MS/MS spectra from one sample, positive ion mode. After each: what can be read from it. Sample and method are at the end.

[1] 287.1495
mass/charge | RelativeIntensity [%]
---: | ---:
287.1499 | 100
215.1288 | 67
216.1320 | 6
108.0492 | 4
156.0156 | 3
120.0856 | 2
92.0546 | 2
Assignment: Ion C12H24NaO6+, likely [M+Na]+ of C12H24O6; structure open. Likely class: Carboxylic acids and derivatives. A better scan would help confirm this. (p = 0.82). Retention 216 s.
Candidates for C12H24O6 [M+Na]+, with the chance of each: 3-[2-[2-(2-propoxyethoxy)ethoxy]ethoxy]propanoic acid, CCCOCCOCCOCCOCCC(=O)O 0.39; none of these 0.61
Peak formulas, by exact mass: m/z 287.1499 C12H24NaO6+ (precursor); m/z 215.1288 C11H19O4+ (loss of CH5NaO2)

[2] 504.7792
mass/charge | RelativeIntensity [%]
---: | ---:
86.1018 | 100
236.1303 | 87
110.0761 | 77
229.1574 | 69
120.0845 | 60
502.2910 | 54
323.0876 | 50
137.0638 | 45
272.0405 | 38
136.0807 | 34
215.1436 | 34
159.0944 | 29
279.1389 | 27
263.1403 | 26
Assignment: Unassigned. Retention 218 s.

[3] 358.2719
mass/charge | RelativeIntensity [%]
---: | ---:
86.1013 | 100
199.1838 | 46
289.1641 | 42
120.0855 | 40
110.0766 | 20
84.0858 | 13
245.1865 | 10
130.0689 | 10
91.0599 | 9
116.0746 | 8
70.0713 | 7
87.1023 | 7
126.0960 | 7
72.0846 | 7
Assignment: Ion formula C18H36N3O4+; adduct and structure open. A better scan would help confirm this. Some main peaks are unassigned, so the spectrum may be mixed. Retention 220 s.

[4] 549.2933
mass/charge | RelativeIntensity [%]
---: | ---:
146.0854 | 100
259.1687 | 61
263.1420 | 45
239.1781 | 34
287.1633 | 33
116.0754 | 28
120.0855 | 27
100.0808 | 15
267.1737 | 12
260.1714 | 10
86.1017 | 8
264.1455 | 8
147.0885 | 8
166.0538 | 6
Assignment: Ion formula probably C27H41N4O8+. (p = 0.63). Retention 224 s.
Peak formulas, by exact mass: m/z 263.1420 C14H19N2O3+; m/z 239.1781 C13H23N2O2+

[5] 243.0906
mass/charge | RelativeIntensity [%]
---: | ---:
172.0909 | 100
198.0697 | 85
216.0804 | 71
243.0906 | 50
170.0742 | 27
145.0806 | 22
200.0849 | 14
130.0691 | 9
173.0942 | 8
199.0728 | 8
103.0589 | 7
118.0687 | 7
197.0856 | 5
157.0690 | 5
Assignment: Likely lumichrome, Cc1cc2nc3[nH]c(=O)[nH]c(=O)c3nc2cc1C (C12H10N4O2, [M+H]+). Some main peaks are unassigned, so the spectrum may be mixed. Retention 227 s.

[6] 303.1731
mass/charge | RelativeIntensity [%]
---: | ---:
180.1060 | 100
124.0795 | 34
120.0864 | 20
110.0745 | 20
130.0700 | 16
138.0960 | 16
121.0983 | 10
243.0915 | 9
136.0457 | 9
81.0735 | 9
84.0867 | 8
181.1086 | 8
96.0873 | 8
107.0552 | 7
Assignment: Ion formula probably C17H23N2O3+. A better scan would help confirm this. Some main peaks are unassigned, so the spectrum may be mixed. Retention 228 s.

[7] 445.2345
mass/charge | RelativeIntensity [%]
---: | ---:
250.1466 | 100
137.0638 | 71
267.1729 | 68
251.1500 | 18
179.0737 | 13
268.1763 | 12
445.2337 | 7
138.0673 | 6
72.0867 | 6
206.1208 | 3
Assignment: [M+H]+ of C24H32N2O6; best candidate, uncertain: JBIR-94, COc1cc(CCC(=O)NCCCCNC(=O)CCc2ccc(O)c(OC)c2)ccc1O. Likely class: Phenols. (p = 0.67). Retention 237 s.
Candidates for C24H32N2O6 [M+H]+, with the chance of each: JBIR-94, COc1cc(CCC(=O)NCCCCNC(=O)CCc2ccc(O)c(OC)c2)ccc1O 0.67; none of these 0.33
Peak formulas, by exact mass: m/z 445.2337 C24H33N2O6+ (precursor); m/z 267.1729 C14H23N2O3+; m/z 250.1466 C14H20NO3+

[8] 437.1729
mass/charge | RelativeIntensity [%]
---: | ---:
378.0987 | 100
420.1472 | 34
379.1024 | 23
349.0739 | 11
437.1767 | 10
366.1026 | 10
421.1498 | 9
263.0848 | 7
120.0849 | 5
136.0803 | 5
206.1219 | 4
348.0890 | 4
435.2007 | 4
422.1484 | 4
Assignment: Neutral losses: NH3 to 420.1472, C3H9N to 378.0987. Tentative formulas, best first: C16H29N4O8S+, score 0.21. Retention 240 s.

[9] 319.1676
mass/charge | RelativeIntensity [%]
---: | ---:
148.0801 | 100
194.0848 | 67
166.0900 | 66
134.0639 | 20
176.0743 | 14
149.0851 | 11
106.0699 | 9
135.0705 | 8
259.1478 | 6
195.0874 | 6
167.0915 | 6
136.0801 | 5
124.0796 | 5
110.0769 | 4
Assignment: Ion formula C17H23N2O4+; adduct and structure open. A better scan would help confirm this. Some main peaks are unassigned, so the spectrum may be mixed. Retention 242 s.

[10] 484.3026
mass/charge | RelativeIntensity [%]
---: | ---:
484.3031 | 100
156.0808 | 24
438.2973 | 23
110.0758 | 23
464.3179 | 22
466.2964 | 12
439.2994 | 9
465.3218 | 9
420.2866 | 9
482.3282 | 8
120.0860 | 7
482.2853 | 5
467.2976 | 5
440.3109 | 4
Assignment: Neutral losses: CO2 to 440.3109, CH2O2 to 438.2973, CH2O2 + H2O to 420.2866. Retention 242 s.

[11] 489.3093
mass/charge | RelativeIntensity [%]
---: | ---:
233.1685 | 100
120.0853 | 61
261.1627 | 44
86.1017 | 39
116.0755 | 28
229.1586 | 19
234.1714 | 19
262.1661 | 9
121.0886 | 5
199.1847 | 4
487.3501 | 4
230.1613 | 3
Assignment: Ion C26H41N4O5+, likely [M+H]+ of C26H40N4O5; structure open. Some main peaks are unassigned, so the spectrum may be mixed. Retention 245 s.

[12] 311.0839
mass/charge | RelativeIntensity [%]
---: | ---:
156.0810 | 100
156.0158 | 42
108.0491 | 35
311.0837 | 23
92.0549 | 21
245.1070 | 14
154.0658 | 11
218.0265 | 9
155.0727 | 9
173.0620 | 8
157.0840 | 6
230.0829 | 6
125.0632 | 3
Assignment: Likely Sulfadimethoxine, COc1cc(NS(=O)(=O)c2ccc(N)cc2)nc(OC)n1 (C12H14N4O4S, [M+H]+). Likely class: Benzene and substituted derivatives. (p = 0.79). Retention 245 s.
Candidates for C12H14N4O4S [M+H]+, with the chance of each: Sulfadimethoxine, COc1cc(NS(=O)(=O)c2ccc(N)cc2)nc(OC)n1 0.79; sulphamoprine, COc1cc(OC)nc(NS(=O)(=O)c2ccc(N)cc2)n1 0.09; Sulfadoxine, COc1ncnc(NS(=O)(=O)c2ccc(N)cc2)c1OC 0.05; none of these 0.07
Peak formulas, by exact mass: m/z 311.0837 C12H15N4O4S+ (precursor); m/z 245.1070 C12H13N4O2+ (loss of H2O2S); m/z 156.0810 C11H10N+; m/z 155.0727 C8H11O3+; m/z 108.0491 C3H10NOS+; m/z 92.0549 C3H10NS+

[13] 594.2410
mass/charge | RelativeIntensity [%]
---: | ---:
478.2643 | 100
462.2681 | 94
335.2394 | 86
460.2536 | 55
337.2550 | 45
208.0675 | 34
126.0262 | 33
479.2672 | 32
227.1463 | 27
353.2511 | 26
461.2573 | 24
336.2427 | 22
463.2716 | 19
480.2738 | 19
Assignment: Ion formula probably C26H44NO10S2+. Likely class: Steroids and steroid derivatives. (p = 0.64). Retention 246 s.
Candidates for C26H43NO10S2 [M+H]+, with the chance of each: CC(CCC(=O)NCCS(=O)(=O)O)C1CCC2C3C(O)C=C4CC(OS(=O)(=O)O)CCC4(C)C3CC(O)C12C 0.30; none of these 0.70

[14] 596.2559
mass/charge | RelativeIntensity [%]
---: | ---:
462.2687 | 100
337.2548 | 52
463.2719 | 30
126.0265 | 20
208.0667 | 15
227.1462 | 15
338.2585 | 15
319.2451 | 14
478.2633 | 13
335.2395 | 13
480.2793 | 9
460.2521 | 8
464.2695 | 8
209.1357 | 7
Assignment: [M+H]+ of C26H45NO10S2; a weak lead is 3-Sulfocholyltaurine, CC(CCC(=O)NCCS(=O)(=O)O)C1CCC2C3C(O)CC4CC(OS(=O)(=O)O)CCC4(C)C3CC(O)C12C or something close to it. Likely class: Steroids and steroid derivatives. (p = 0.52). Retention 248 s.
Candidates for C26H45NO10S2 [M+H]+, with the chance of each: 3-Sulfocholyltaurine, CC(CCC(=O)NCCS(=O)(=O)O)C1CCC2C3C(O)CC4CC(OS(=O)(=O)O)CCC4(C)C3CC(O)C12C 0.40; CC(CCC(=O)NCCS(=O)(=O)O)C1CCC2C3C(OS(=O)(=O)O)CC4CC(O)CCC4(C)C3CC(O)C12C 0.13; CC(CCC(=O)NCCS(=O)(=O)O)C1CCC2C3C(OS(=O)(=O)O)C(O)C4CC(O)CCC4(C)C3CCC12C 0.06; none of these 0.41
Peak formulas, by exact mass: m/z 337.2548 C24H33O+; m/z 208.0667 C7H14NO4S+

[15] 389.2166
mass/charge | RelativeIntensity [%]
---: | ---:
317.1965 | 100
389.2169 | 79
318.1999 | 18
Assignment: Ion formula probably C17H34NaO8+. (p = 0.80). Retention 250 s.
Candidates for C17H34O8 [M+Na]+, with the chance of each: CCCCOCCOCCOCCOCCOCCOCCC(=O)O 0.37; none of these 0.63

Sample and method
Sample origin: Mus musculus
Mass spectrometer: impact
Study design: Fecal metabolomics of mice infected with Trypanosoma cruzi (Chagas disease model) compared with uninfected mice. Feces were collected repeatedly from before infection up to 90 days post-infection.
Sample metadata: time: day 64 post-infection; health: healthy; treatment: uninfected control; infection phase: post; latitude and longitude as deposited: 32.84 N, 117.26 W; method: LC-MS C18 positive ESI, maXis Impact; material: feces; extract: 50% methanol
Keywords: Chagas, fecal, Trypanosoma cruzi
Accession: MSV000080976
